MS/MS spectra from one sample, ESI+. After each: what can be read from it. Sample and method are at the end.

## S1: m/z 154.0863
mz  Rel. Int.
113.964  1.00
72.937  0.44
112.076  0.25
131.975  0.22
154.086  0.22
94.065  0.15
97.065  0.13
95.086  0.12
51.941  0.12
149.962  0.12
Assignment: Best ion formula, uncertain: C8H12NO2+. Some main peaks are unassigned, so the spectrum may be mixed. RT 1.1 min.

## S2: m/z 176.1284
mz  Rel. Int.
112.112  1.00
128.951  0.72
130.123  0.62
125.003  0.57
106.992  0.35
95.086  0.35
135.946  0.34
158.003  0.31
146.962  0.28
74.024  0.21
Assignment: Likely formula C8H17NO3 ([M+H]+, ion C8H18NO3+). Some main peaks are unassigned, so the spectrum may be mixed. RT 0.9 min.

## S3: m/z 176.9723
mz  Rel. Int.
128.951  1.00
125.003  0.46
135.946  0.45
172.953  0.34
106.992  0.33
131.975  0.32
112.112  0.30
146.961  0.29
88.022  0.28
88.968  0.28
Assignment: Likely inorganic or metal-containing ion. Estimated probability 0.80. RT 0.9 min.

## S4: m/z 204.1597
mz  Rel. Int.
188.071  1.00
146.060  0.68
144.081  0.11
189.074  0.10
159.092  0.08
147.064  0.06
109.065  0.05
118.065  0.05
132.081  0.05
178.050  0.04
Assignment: Ion formula C10H22NO3+; adduct and structure open. This scan alone may not settle the call. Some main peaks are unassigned, so the spectrum may be mixed. RT 1.2 min.

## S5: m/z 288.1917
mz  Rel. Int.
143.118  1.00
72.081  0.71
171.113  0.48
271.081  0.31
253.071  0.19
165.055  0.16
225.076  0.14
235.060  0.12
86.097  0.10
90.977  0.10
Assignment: [M+H]+ of C13H25N3O4; a weak lead is Ala-Val-Val, CC(N)C(=O)NC(C(=O)NC(C(=O)O)C(C)C)C(C)C or something close to it. Estimated probability 0.50. RT 0.9 min.
Structure candidates for C13H25N3O4 [M+H]+, most likely first: Ala-Val-Val, CC(N)C(=O)NC(C(=O)NC(C(=O)O)C(C)C)C(C)C: 0.50 | something else: 0.50
Annotated peaks: 171.113 C8H15N2O2+ | 143.118 C7H15N2O+ | 86.097 C5H12N+ | 72.081 C4H10N+

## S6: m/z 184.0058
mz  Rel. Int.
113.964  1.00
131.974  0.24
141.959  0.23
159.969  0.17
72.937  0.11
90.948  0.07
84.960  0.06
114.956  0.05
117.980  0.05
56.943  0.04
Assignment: Likely inorganic or metal-containing ion. Estimated probability 0.80. RT 1.2 min.

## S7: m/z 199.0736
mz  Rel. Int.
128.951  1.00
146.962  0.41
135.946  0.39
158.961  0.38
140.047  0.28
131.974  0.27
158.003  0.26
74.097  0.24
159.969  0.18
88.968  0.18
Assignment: Probably not a sample metabolite as such: calcium adduct ion, CaC5H16N2O2Na+. This scan alone may not settle the call. Estimated probability 0.72. RT 0.9 min.

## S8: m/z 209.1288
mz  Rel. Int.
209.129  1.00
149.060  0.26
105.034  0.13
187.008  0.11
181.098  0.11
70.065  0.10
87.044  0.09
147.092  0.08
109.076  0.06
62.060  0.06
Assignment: Best ion formula, uncertain: C11H17N2O2+. Estimated probability 0.81. RT 1.2 min.
Annotated peaks: 209.129 precursor | 181.098 C9H13N2O2+ | 149.060 C9H9O2+ | 147.092 C9H11N2+ | 109.076 C6H9N2+ | 105.034 C7H5O+ | 87.044 C4H7O2+ | 70.065 C4H8N+ | 62.060 C2H8NO+

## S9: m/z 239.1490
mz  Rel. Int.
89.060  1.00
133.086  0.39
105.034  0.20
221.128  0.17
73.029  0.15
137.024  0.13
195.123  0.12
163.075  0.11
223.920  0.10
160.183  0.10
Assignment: Likely pentaethylene glycol, OCCOCCOCCOCCOCCO (C10H22O6, [M+H]+). Likely class: Organooxygen compounds. Estimated probability 0.81. RT 1.1 min.
Structure candidates for C10H22O6 [M+H]+, most likely first: pentaethylene glycol, OCCOCCOCCOCCOCCO: 0.81 | something else: 0.19
Annotated peaks: 195.123 C8H19O5+ | 133.086 C6H13O3+ (piece *CCOCCOCCO) | 105.034 C7H5O+ | 89.060 C4H9O2+ (piece *CCOCCO) | 73.029 C3H5O2+

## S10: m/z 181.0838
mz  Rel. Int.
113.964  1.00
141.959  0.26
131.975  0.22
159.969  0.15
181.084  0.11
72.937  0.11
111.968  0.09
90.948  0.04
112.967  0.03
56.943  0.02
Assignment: Ion formula C8H14NaO3+; adduct and structure open. Another ion of the same compound would help confirm this. Some main peaks are unassigned, so the spectrum may be mixed. RT 1.1 min.

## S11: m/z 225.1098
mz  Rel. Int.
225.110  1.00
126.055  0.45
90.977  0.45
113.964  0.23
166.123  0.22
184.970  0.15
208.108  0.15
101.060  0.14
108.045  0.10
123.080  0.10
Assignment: By mass alone: 101.060 C5H9O2+. RT 1.2 min.

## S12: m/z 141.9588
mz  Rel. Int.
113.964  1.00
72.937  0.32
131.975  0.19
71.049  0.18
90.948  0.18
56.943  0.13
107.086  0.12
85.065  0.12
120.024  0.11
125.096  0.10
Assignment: Probably not a sample metabolite as such: iron adduct ion, FeC3H4NO2+. Estimated probability 0.97. RT 1.1 min.

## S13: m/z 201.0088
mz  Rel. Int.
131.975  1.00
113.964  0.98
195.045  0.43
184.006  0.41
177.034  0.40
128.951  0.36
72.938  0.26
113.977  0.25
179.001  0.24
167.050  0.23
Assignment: Probably not a sample metabolite as such: iron adduct ion, FeC7H10N2Na+. Estimated probability 0.96. RT 1.2 min.

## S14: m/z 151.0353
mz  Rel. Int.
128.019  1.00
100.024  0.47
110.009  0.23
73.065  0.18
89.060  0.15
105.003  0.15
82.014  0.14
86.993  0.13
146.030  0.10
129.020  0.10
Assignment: Probably not a sample metabolite as such: magnesium adduct ion, MgC5H7N2O2+. Estimated probability 0.79. RT 0.9 min.

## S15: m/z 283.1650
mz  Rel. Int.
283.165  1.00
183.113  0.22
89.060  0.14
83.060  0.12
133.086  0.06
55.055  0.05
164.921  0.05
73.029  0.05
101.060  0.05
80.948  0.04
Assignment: Likely formula C14H22N2O4 ([M+H]+, ion C14H23N2O4+). This scan alone may not settle the call. Estimated probability 0.75. RT 1.2 min.
Annotated peaks: 283.165 precursor | 183.113 C9H15N2O2+ | 101.060 C5H9O2+ | 83.060 C4H7N2+ | 73.029 C3H5O2+ | 55.055 C4H7+

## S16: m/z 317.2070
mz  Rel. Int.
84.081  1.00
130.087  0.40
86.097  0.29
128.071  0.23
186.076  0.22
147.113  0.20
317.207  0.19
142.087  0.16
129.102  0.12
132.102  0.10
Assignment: Likely formula C15H28N2O5 ([M+H]+, ion C15H29N2O5+). Likely class: Carboxylic acids and derivatives. Estimated probability 0.78. RT 1.1 min.
Structure candidates for C15H28N2O5 [M+H]+, most likely first: 9-[[(5S)-5-amino-5-carboxypentyl]amino]-9-oxononanoic acid, NC(CCCCNC(=O)CCCCCCCC(=O)O)C(=O)O: 0.13 | 9-[[(1S)-5-amino-1-carboxypentyl]amino]-9-oxononanoic acid, NCCCCC(NC(=O)CCCCCCCC(=O)O)C(=O)O (in silico): 0.04 | something else: 0.83
Annotated peaks: 317.207 precursor | 186.076 C8H12NO4+ | 147.113 C6H15N2O2+ | 142.087 C7H12NO2+ | 132.102 C6H14NO2+ | 130.087 C6H12NO2+ | 129.102 C6H13N2O+ | 128.071 C6H10NO2+ | 86.097 C5H12N+ | 84.081 C5H10N+

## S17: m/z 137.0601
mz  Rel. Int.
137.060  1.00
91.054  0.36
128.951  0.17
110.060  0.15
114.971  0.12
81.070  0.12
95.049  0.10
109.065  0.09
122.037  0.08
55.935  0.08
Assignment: Ion formula C8H9O2+; adduct and structure open. RT 1.0 min.

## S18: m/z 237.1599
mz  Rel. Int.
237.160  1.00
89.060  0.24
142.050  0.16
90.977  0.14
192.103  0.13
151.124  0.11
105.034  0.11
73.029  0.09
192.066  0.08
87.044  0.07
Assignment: Best ion formula, uncertain: C13H21N2O2+. Estimated probability 0.69. RT 1.2 min.
Structure candidates for C13H20N2O2 [M+H]+, most likely first: Cc1cccc(N(CCN(C)C)CC(=O)O)c1 (in silico): 0.11 | CCN(CCN(C)C)c1cccc(C(=O)O)c1 (in silico): 0.04 | something else: 0.85
Annotated peaks: 237.160 precursor | 192.103 C11H14NO2+ | 151.124 C9H15N2+ | 105.034 C7H5O+ | 87.044 C4H7O2+ | 73.029 C3H5O2+

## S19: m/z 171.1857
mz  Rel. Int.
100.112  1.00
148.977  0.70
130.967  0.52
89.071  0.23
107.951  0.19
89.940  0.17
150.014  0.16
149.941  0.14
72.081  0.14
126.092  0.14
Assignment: Best ion formula, uncertain: C10H23N2+. This scan alone may not settle the call. Some main peaks are unassigned, so the spectrum may be mixed. RT 0.9 min.

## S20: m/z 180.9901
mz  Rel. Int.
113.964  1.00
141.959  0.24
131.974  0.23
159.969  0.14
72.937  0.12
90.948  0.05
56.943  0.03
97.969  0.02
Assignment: Likely inorganic or metal-containing ion. Estimated probability 0.80. RT 1.1 min.

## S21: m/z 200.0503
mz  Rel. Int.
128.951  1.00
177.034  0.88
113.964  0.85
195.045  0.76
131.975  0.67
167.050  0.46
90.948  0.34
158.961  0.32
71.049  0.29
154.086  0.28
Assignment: By mass alone: 71.049 C4H7O+. RT 1.2 min.

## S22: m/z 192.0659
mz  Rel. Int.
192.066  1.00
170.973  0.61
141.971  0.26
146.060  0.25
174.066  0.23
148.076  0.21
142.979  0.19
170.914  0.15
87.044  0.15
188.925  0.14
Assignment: Ion formula C10H10NO3+; adduct and structure open. This scan alone may not settle the call. RT 1.0 min.

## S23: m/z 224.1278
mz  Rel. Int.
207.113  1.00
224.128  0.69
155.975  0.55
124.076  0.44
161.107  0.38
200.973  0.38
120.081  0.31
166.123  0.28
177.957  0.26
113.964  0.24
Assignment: Ion formula C12H18NO3+; adduct and structure open. This scan alone may not settle the call. Some main peaks are unassigned, so the spectrum may be mixed. RT 1.0 min.

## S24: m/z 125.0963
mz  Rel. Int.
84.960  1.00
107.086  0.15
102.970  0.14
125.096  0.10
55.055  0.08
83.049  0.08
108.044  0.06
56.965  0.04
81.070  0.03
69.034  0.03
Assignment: Likely formula C8H12O ([M+H]+, ion C8H13O+). Some main peaks are unassigned, so the spectrum may be mixed. RT 0.9 min.

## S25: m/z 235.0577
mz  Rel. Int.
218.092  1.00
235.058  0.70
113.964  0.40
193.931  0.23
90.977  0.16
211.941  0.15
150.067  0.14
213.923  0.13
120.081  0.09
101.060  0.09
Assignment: Likely inorganic or metal-containing ion. This scan alone may not settle the call. Estimated probability 0.78. RT 0.9 min.

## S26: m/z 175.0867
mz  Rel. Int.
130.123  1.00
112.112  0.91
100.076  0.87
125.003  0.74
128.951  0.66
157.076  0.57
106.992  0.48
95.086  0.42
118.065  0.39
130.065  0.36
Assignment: Likely formula C10H10N2O ([M+H]+, ion C10H11N2O+). Some main peaks are unassigned, so the spectrum may be mixed. RT 0.9 min.

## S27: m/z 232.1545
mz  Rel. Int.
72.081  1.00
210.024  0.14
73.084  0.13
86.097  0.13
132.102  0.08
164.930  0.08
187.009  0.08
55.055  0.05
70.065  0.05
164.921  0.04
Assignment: Ion formula C11H22NO4+; adduct and structure open. Likely class: Carboxylic acids and derivatives. This scan alone may not settle the call. Estimated probability 0.98. RT 1.2 min.
Annotated peaks: 132.102 C6H14NO2+ | 86.097 C5H12N+ | 72.081 C4H10N+ | 70.065 C4H8N+ | 55.055 C4H7+

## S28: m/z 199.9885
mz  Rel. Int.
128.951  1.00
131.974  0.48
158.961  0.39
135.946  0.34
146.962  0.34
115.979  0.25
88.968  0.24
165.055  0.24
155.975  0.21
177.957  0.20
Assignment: Likely inorganic or metal-containing ion. Estimated probability 0.80. RT 0.9 min.

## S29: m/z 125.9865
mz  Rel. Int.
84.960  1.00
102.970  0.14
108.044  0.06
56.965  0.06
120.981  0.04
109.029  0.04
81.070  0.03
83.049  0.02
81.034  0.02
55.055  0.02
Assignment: Probably not a sample metabolite as such: calcium adduct ion, CaC3H4NO2+. Estimated probability 0.65. RT 1.0 min.

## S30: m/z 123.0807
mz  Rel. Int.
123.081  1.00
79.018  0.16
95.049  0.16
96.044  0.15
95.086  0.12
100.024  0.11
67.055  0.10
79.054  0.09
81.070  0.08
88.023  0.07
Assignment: Likely formula C8H10O ([M+H]+, ion C8H11O+). RT 1.1 min.

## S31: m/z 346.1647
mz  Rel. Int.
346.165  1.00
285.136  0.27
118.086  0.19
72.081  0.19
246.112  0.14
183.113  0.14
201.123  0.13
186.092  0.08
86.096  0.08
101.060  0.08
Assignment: Best ion formula, uncertain: C19H24NO5+. This scan alone may not settle the call. Estimated probability 0.81. RT 1.0 min.
Annotated peaks: 346.165 precursor | 285.136 C17H19NO3+• | 246.112 C14H16NO3+ | 186.092 C12H12NO+ | 118.086 C5H12NO2+ | 101.060 C5H9O2+ | 86.096 C5H12N+ | 72.081 C4H10N+

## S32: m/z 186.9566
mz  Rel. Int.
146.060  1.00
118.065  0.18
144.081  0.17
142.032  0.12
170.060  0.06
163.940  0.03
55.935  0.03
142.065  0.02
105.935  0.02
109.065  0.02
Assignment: Probably not a sample metabolite as such: iron adduct ion, FeC4H5NO4+. This scan alone may not settle the call. Estimated probability 0.95. RT 1.1 min.

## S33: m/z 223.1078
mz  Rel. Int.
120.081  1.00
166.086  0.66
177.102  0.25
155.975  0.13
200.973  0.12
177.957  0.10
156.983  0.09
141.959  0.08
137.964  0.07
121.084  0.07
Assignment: Likely Glycyl-phenylalanine, NCC(=O)NC(Cc1ccccc1)C(=O)O or a close isomer (C11H14N2O3, [M+H]+). Likely class: Carboxylic acids and derivatives. Estimated probability 0.87. RT 0.9 min.
Structure candidates for C11H14N2O3 [M+H]+, most likely first: Glycyl-phenylalanine, NCC(=O)NC(Cc1ccccc1)C(=O)O: 0.87 | something else: 0.13
Annotated peaks: 177.102 C10H13N2O+ | 166.086 C9H12NO2+ | 120.081 C8H10N+

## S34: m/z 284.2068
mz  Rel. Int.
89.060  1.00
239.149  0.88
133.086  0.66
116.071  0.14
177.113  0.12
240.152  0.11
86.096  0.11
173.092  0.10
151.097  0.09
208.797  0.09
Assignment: [M+NH4]+ of C12H26O6; best candidate, uncertain: 3,6,9,12,15-Pentaoxaheptadecan-1-ol, CCOCCOCCOCCOCCOCCO. Likely class: Organooxygen compounds. Estimated probability 0.51. RT 1.0 min.
Structure candidates for C12H26O6 [M+NH4]+, most likely first: 3,6,9,12,15-Pentaoxaheptadecan-1-ol, CCOCCOCCOCCOCCOCCO: 0.51 | something else: 0.49
Annotated peaks: 239.149 C10H23O6+ | 151.097 C6H15O4+ | 133.086 C6H13O3+ | 89.060 C4H9O2+

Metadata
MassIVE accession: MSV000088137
